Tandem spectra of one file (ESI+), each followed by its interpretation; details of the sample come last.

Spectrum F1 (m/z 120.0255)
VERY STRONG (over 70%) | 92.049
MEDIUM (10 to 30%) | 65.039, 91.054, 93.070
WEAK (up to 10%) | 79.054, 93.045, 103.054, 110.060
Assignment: Unassigned. Retention 12.1 min.

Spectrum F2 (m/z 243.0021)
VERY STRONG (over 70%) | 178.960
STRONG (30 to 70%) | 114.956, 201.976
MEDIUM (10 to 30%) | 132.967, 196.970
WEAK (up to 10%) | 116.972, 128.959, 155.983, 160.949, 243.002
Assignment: Likely inorganic or metal-containing ion. Confidence 0.80. Retention 12.1 min.

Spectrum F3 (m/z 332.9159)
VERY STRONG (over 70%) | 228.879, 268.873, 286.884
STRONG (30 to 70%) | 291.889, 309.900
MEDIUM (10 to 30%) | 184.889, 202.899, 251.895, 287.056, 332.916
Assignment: Likely inorganic or metal-containing ion. Confidence 0.80. Retention 12.1 min.

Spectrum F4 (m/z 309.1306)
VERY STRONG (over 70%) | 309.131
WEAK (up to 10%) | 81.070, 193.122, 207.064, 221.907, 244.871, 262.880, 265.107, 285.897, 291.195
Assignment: Tentative composition C14H22NaO6+. A better scan would help confirm this. Retention 12.2 min.

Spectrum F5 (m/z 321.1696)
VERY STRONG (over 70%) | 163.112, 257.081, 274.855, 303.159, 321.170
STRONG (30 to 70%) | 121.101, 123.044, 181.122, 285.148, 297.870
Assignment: Likely formula C18H24O5 ([M+H]+, ion C18H25O5+). Confidence 0.86. Retention 12.2 min.
Peak assignments: m/z 121.101 C9H13+; m/z 123.044 C7H7O2+; m/z 163.112 C11H15O+; m/z 181.122 C11H17O2+; m/z 285.148 C18H21O3+; m/z 303.159 C18H23O4+; m/z 321.170 precursor

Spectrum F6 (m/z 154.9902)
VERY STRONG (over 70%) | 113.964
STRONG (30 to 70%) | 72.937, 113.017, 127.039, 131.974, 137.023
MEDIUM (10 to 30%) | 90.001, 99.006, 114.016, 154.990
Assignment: Reads as iron adduct ion (FeC4H7N2O+). Confidence 0.91. Retention 12.2 min.

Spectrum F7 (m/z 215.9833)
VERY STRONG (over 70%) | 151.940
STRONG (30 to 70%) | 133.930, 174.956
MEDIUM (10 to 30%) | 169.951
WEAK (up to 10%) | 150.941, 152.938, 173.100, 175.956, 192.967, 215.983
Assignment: Likely inorganic or metal-containing ion. Confidence 0.80. Retention 12.2 min.

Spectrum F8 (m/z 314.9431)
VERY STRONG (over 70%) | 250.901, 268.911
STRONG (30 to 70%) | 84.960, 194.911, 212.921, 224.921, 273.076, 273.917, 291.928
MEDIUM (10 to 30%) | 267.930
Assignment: Likely inorganic or metal-containing ion. Confidence 0.80. Retention 12.2 min.

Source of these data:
Source: Alternaria
Mass spectrometer: Q Exactive
Study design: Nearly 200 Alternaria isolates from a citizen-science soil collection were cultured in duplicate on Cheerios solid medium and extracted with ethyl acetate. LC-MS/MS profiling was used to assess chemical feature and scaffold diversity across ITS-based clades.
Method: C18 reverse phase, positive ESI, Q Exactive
Extract: ethyl acetate
Material: fungal culture extract
Time: 3 weeks
Study: Chemical and Genetic Fungal Diversity
Keywords: LCMS, ALTERNARIA
MassIVE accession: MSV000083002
